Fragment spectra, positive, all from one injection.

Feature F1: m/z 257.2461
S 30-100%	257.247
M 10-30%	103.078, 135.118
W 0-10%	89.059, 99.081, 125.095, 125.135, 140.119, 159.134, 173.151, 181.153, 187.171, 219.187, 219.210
Composition C16H33O2+; not identified further. A better scan would help confirm this. Retention 1.6 min.

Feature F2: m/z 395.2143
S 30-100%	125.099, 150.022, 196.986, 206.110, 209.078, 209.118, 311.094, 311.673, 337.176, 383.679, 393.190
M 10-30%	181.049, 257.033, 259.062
Best ion formula, uncertain: C21H27N6O2+. A better scan would help confirm this. Retention 3.1 min.

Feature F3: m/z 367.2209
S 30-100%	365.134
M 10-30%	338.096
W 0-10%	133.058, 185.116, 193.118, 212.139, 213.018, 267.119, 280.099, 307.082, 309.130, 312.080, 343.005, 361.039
Best ion formula, uncertain: C22H32NaO3+. This ion alone may not settle the call. Some main peaks are unassigned, so the spectrum may be mixed. Retention 3.3 min.

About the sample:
Organism or sample type: Homo sapiens
Mass spectrometer: maXis
Sample: material: skin swab
Dataset: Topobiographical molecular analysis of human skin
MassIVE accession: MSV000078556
